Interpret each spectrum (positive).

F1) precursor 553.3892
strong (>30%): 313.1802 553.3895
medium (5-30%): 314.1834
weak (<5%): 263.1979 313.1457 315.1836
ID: C30H58NaO5S+; most likely C30H58O5S as [M+Na]+. No structure assigned. Elutes at 6.7 min.
Candidates for C30H58O5S [M+Na]+, with the chance of each: Didodecyl 3,3'-sulphinylbispropionate, CCCCCCCCCCCCOC(=O)CC[S+]([O-])CCC(=O)OCCCCCCCCCCCC: 0.37; none of these: 0.63
Peak formulas, by exact mass: m/z 263.1979 C15H28NaO2+; m/z 313.1457 C14H26NaO4S+; m/z 313.1802 C15H30NaO3S+; m/z 553.3895 precursor

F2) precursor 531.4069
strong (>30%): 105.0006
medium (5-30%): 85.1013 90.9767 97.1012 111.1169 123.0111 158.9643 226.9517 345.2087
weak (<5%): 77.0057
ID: [M+H]+ of C30H58O5S; probably CCCCCCCCCCCCOC(=O)CCSCCC(=O)OCCCCCCC(O)CCCCC or a near isomer. Class: Carboxylic acids and derivatives. Elutes at 6.7 min.
Candidates for C30H58O5S [M+H]+, with the chance of each: Didodecyl 3,3'-sulphinylbispropionate, CCCCCCCCCCCCOC(=O)CC[S+]([O-])CCC(=O)OCCCCCCCCCCCC: 0.20; CCCCCCCCCCCCOC(=O)CCSCC(O)C(=O)OCCCCCCCCCCCC: 0.07; CCCCCCCCCCCCOC(=O)CCSCCC(=O)OCCCCCCCCCCCCO (in silico): 0.06; CCCCCCCCCCCCOC(=O)CCSCCC(=O)OCCCCCCC(O)CCCCC: 0.05; none of these: 0.62
Peak formulas, by exact mass: m/z 85.1013 C6H13+; m/z 97.1012 C7H13+; m/z 105.0006 C3H5O2S+; m/z 111.1169 C8H15+; m/z 123.0111 C3H7O3S+; m/z 345.2087 C18H33O4S+

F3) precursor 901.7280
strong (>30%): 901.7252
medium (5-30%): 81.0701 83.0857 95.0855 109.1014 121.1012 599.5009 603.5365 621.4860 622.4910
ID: Ion formula probably C57H98NaO6+. Elutes at 6.7 min.
Peak formulas, by exact mass: m/z 81.0701 C6H9+; m/z 83.0857 C6H11+; m/z 95.0855 C7H11+; m/z 109.1014 C8H13+; m/z 121.1012 C9H13+; m/z 901.7252 precursor

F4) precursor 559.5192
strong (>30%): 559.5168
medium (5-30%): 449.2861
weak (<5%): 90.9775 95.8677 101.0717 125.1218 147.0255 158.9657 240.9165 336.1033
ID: Ion formula probably C36H67N2O2+. This scan alone may not settle the call. Elutes at 6.8 min.

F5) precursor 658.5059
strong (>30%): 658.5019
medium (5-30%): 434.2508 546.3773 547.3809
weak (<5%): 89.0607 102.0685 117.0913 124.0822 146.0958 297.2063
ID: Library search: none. Formula: undetermined. Elutes at 6.8 min.

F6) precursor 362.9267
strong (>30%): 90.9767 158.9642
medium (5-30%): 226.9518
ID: Likely inorganic or metal-containing ion. Elutes at 6.8 min.

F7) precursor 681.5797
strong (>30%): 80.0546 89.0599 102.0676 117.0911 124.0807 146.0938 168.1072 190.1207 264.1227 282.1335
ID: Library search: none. Formula: undetermined. Elutes at 6.8 min.

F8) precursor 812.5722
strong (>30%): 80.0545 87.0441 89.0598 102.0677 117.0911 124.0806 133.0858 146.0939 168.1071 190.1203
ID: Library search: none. Formula: undetermined. Elutes at 6.8 min.

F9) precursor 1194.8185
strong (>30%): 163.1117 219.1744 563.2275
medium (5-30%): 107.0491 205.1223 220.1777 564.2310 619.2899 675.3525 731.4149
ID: [M+NH4]+ of C73H108O12, probably Antioxidant 1010, CC(C)(C)c1cc(CCC(=O)OCC(COC(=O)CCc2cc(C(C)(C)C)c(O)c(C(C)(C)C)c2)(COC(=O)CCc2cc(C(C)(C)C)c(O)c(C(C)(C)C)c2)COC(=O)CCc2cc(C(C)(C)C)c(O)c(C(C)(C)C)c2)cc(C(C)(C)C)c1O. Elutes at 6.8 min.
Candidates for C73H108O12 [M+NH4]+, with the chance of each: Antioxidant 1010, CC(C)(C)c1cc(CCC(=O)OCC(COC(=O)CCc2cc(C(C)(C)C)c(O)c(C(C)(C)C)c2)(COC(=O)CCc2cc(C(C)(C)C)c(O)c(C(C)(C)C)c2)COC(=O)CCc2cc(C(C)(C)C)c(O)c(C(C)(C)C)c2)cc(C(C)(C)C)c1O: 0.84; none of these: 0.16
Peak formulas, by exact mass: m/z 107.0491 C7H7O+ hydroxybenzyl; m/z 163.1117 C11H15O+; m/z 205.1223 C13H17O2+; m/z 219.1744 C15H23O+ from *Cc1cc(C(C)(C)C)c(O)c(C(C)(C)C)c1; m/z 675.3525 C40H51O9+; m/z 731.4149 C44H59O9+

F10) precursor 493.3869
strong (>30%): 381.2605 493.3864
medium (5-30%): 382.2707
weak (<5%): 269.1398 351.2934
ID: C28H54NaO5+; most likely C28H54O5 as [M+Na]+. No structure assigned. Elutes at 6.8 min.
Candidates for C28H54O5 [M+Na]+, with the chance of each: 2-ethylhexyl 6-[6-(2-ethylhexoxy)-6-oxohexoxy]hexanoate, CCCCC(CC)COC(=O)CCCCCOCCCCCC(=O)OCC(CC)CCCC: 0.21; CCCCC(CC)COC(=O)CC(OCC(CC)CCCC)C(=O)OCC(CC)CCCC (in silico): 0.03; none of these: 0.76
Peak formulas, by exact mass: m/z 381.2605 C20H38NaO5+; m/z 493.3864 precursor

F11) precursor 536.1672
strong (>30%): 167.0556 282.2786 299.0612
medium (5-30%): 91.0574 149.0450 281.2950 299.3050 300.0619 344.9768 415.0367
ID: Likely siloxane background ion. Elutes at 6.9 min.

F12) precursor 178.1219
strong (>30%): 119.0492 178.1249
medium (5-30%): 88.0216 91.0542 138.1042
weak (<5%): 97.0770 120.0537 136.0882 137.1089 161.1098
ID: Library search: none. Tentative formulas, best first: C11H16NO+ 0.37. Neutral losses: C3H9N to 119.0492. Elutes at 6.9 min.

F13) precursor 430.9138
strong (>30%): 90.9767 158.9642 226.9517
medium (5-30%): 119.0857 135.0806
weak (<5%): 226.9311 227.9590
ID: Likely inorganic or metal-containing ion. Elutes at 6.9 min.

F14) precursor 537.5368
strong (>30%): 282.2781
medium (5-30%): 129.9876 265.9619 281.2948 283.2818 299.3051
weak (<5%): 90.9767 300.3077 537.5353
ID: Tentatively N-[2-(hexadecanoylamino)ethyl]hexadecanamide, CCCCCCCCCCCCCCCC(=O)NCCNC(=O)CCCCCCCCCCCCCCC or a related isomer (C34H68N2O2, [M+H]+). Class: Fatty Acyls. This scan alone may not settle the call. Elutes at 7.0 min.
Candidates for C34H68N2O2 [M+H]+, with the chance of each: N-[2-(hexadecanoylamino)ethyl]hexadecanamide, CCCCCCCCCCCCCCCC(=O)NCCNC(=O)CCCCCCCCCCCCCCC: 0.69; none of these: 0.31
Peak formulas, by exact mass: m/z 281.2948 C18H37N2+; m/z 282.2781 C18H36NO+; m/z 299.3051 C18H39N2O+; m/z 537.5353 precursor

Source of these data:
Source: Zea mays with Bacillus subtilis
MS platform: Q-Exactive
Preparation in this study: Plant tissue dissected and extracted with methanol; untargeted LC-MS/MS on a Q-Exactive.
Material: corn plant tissue
Treatment: Bacillus subtilis inoculation
Extract: methanol
Title: Corn-Bacillus Interaction V
Keywords: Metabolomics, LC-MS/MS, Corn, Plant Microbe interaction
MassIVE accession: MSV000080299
